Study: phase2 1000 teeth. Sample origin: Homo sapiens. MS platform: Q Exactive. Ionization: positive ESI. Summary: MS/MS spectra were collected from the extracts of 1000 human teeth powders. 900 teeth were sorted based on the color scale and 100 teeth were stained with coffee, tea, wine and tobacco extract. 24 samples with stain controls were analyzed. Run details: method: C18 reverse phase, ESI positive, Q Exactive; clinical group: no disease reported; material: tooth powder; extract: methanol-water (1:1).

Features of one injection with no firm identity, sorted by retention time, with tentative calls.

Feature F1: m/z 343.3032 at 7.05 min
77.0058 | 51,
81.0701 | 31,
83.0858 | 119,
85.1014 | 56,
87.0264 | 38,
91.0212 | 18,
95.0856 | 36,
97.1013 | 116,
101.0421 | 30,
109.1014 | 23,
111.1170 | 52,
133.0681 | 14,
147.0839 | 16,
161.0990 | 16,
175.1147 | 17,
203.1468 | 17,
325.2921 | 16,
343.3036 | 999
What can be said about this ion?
Neutral losses: H2O to 325.2921. Small ions: 97.1013 C7H13+, 85.1014 C6H13+, 83.0858 C6H11+. Ranked ion formulas (unconfirmed): C21H43OS+, score 0.29.

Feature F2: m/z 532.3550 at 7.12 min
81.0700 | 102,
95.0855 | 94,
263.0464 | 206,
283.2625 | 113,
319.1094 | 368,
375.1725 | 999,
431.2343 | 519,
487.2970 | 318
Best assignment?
Neutral losses: C2H7N to 487.2970. Small ions: 95.0855 C7H11+, 81.0700 C6H9+. Ranked ion formulas (unconfirmed): C31H51NO4P+, score 0.70. If right, neutral C31H50NO4P, [M+H]+.

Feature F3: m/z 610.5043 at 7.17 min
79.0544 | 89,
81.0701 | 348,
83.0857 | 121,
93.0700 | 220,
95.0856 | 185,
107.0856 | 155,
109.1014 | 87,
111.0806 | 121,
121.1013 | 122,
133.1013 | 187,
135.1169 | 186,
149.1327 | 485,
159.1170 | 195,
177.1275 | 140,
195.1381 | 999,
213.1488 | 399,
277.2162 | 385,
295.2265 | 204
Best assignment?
C36H68NO6+; most likely C36H64O6 as [M+NH4]+. No structure assigned.

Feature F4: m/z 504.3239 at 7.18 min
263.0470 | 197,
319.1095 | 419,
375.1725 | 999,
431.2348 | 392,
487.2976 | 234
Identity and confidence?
Neutral losses: NH3 to 487.2976. [M+NH4]+ of C29H43O4P; best candidate, uncertain: CC(C)(C)c1cc2c(c(C(C)(C)C)c1)OP(=O)(O)Oc1c(cc(C(C)(C)C)cc1C(C)(C)C)C2.
Ranked candidates for C29H43O4P [M+NH4]+: 63% CC(C)(C)c1cc2c(c(C(C)(C)C)c1)OP(=O)(O)Oc1c(cc(C(C)(C)C)cc1C(C)(C)C)C2; 37% something else

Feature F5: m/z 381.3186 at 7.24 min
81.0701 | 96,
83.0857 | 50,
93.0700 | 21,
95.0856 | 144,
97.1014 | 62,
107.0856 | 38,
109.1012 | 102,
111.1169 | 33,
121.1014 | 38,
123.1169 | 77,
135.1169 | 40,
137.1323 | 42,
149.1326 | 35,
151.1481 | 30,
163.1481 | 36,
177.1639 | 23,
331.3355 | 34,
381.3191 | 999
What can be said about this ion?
Small ions: 109.1012 C8H13+, 95.0856 C7H11+, 81.0701 C6H9+. Ranked ion formulas (unconfirmed): C24H45OS+, score 0.43.

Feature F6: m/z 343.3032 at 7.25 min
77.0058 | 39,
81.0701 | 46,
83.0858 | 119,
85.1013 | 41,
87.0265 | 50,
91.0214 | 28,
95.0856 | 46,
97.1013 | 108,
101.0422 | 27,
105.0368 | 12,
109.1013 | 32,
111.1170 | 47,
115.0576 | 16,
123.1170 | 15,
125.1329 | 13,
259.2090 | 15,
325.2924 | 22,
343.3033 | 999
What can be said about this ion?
Neutral losses: H2O to 325.2924. Small ions: 111.1170 C8H15+, 97.1013 C7H13+, 83.0858 C6H11+. Ranked ion formulas (unconfirmed): C21H43OS+, score 0.29.

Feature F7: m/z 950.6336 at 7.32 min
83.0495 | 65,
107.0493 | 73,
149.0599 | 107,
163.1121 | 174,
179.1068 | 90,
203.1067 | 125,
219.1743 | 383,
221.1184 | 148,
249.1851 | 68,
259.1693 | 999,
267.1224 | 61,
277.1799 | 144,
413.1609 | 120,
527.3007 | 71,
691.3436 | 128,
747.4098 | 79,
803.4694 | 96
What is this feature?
Small ions: 163.1121 C11H15O+, 107.0493 C7H7O+, 83.0495 C5H7O+.

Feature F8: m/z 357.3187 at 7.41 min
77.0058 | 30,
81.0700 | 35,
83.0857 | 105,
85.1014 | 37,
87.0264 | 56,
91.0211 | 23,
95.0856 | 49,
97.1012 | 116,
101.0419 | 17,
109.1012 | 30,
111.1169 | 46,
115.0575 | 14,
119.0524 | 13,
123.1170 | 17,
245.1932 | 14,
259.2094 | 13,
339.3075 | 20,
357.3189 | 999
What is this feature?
Neutral losses: H2O to 339.3075. Best ion formula, uncertain: C22H45OS+.

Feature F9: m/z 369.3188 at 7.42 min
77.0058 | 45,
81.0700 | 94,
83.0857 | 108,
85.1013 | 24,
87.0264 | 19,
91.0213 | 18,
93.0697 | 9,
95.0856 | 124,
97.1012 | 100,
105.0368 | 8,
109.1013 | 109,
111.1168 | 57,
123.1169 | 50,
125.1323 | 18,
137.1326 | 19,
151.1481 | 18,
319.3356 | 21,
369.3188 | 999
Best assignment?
Small ions: 109.1013 C8H13+, 95.0856 C7H11+, 83.0857 C6H11+. Ranked ion formulas (unconfirmed): C23H45OS+, score 0.39.

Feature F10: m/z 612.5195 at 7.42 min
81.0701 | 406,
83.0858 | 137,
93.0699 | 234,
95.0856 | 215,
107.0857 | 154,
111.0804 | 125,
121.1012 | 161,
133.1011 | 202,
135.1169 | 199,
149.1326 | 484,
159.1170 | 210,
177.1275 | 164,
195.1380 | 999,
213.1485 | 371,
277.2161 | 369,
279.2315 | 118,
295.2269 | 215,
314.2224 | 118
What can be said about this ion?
Best ion formula, uncertain: C36H70NO6+.

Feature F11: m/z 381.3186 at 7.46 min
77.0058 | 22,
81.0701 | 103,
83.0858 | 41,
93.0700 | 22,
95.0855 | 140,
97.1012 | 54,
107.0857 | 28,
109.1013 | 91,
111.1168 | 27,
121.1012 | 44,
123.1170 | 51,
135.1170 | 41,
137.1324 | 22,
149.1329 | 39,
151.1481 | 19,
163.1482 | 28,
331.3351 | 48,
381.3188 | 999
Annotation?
Small ions: 109.1013 C8H13+, 95.0855 C7H11+, 81.0701 C6H9+. Ranked ion formulas (unconfirmed): C24H45OS+, score 0.43.

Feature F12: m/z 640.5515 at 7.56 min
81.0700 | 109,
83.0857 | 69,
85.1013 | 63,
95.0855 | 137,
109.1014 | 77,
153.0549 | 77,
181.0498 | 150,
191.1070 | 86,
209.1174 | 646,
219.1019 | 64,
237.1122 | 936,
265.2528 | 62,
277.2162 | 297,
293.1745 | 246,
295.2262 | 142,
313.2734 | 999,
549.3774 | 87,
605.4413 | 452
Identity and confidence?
Best ion formula, uncertain: C38H74NO6+.

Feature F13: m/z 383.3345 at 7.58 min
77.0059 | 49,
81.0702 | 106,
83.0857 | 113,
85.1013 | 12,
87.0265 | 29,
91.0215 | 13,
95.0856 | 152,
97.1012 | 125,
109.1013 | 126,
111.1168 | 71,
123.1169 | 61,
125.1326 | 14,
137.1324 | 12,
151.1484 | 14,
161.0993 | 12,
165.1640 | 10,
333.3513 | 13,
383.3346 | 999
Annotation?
Small ions: 109.1013 C8H13+, 97.1012 C7H13+, 95.0856 C7H11+. Ranked ion formulas (unconfirmed): C24H47OS+, score 0.42.

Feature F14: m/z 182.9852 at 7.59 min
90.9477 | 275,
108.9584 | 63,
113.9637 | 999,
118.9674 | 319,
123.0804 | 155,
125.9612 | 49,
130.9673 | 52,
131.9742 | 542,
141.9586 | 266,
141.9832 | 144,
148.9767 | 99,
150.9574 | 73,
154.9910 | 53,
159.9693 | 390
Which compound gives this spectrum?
Probably not a sample metabolite as such: iron adduct ion, FeC5H7N2O2+. This scan alone may not settle the call.

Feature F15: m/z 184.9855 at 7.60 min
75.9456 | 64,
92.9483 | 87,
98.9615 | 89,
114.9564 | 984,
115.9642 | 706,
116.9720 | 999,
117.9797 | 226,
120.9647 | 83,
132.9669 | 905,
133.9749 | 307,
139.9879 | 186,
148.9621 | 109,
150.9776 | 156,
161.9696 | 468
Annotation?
Reads as inorganic or metal-containing ion.

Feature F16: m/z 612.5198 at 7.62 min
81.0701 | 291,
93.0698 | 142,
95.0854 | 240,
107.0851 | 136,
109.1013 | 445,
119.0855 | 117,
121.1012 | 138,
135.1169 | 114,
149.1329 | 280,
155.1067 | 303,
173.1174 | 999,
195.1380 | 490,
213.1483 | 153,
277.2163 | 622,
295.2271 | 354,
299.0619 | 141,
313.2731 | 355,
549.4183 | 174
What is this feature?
Best ion formula, uncertain: C36H70NO6+.

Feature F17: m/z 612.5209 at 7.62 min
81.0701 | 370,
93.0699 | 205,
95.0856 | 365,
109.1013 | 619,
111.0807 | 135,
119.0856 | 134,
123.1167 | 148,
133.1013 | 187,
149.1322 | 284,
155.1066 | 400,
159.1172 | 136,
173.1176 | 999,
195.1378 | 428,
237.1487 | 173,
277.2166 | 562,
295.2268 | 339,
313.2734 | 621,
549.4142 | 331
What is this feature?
Best ion formula, uncertain: C36H70NO6+.

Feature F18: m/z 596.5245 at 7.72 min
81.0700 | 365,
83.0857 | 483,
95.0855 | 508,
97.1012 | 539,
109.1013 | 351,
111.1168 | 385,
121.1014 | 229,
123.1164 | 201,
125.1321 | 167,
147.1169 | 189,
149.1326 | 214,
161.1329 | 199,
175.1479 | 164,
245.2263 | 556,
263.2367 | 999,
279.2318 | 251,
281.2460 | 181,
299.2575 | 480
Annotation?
C36H70NO5+; most likely C36H66O5 as [M+NH4]+. No structure assigned.

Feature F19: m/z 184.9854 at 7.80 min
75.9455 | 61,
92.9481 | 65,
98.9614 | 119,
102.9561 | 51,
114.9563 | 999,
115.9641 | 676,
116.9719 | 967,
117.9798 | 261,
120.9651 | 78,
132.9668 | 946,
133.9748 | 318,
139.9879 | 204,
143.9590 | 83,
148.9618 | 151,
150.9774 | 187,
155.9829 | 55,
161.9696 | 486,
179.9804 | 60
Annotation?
Reads as inorganic or metal-containing ion.

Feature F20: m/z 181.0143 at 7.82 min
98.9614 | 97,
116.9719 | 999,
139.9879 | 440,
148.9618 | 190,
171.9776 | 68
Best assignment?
Reads as inorganic or metal-containing ion.

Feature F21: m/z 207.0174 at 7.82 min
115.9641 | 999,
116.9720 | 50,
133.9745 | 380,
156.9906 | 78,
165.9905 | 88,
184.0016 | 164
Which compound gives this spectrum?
Reads as inorganic or metal-containing ion. This scan alone may not settle the call.

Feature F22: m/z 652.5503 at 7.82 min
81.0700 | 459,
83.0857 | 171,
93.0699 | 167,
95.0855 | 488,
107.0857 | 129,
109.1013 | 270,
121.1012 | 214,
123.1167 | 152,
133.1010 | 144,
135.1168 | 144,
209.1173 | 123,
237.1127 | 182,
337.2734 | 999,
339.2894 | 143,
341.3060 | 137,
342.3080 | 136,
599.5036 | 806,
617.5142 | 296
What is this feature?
Neutral losses: H2O + NH3 to 617.5142. Best ion formula, uncertain: C39H74NO6+.

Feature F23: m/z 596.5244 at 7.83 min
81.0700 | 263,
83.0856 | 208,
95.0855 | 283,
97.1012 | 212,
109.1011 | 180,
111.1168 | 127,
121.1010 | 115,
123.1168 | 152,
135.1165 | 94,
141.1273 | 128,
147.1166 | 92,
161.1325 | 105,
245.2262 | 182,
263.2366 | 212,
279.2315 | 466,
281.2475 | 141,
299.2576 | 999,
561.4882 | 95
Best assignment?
C36H70NO5+; most likely C36H66O5 as [M+NH4]+. No structure assigned.
Ranked candidates for C36H66O5 [M+NH4]+: 8% CCCCCC=CCC(CCCCCCCCC(=O)O)OC(CC=CCCCCC)CCCCCCCCC(=O)O; 6% CCCCCCC(O)CC=CCCCCCCCC(=O)OC(CC=CCCCCCCCC(=O)O)CCCCCC; 3% 13-[(Z)-13-hydroxyoctadec-9-enoyl]oxyoctadec-9-enoic acid, CCCCCC(O)CCC=CCCCCCCCC(=O)OC(CCC=CCCCCCCCC(=O)O)CCCCC; 83% something else

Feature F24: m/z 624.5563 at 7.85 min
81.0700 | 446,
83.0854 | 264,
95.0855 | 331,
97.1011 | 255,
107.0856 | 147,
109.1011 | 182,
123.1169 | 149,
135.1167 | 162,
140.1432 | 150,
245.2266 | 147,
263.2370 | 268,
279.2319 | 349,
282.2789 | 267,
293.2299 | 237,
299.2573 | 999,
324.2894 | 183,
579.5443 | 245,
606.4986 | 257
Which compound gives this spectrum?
Best ion formula, uncertain: C38H74NO5+. This scan alone may not settle the call.

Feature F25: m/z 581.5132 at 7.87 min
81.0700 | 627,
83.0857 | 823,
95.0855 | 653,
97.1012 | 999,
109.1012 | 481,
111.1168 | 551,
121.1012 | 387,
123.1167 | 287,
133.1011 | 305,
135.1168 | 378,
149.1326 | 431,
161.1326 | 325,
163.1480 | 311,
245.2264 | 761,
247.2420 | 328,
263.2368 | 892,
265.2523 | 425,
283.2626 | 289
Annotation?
C36H69O5+; most likely C36H68O5 as [M+H]+. No structure assigned.
Ranked candidates for C36H68O5 [M+H]+: 16% 12-(12-hydroxyoctadecanoyloxy)octadec-9-enoic acid, CCCCCCC(O)CCCCCCCCCCC(=O)OC(CC=CCCCCCCCC(=O)O)CCCCCC; 7% [(Z,12R)-12-hydroxyoctadec-9-enoyl] 12-hydroxyoctadecanoate, CCCCCCC(O)CC=CCCCCCCCC(=O)OC(=O)CCCCCCCCCCC(O)CCCCCC; 77% something else
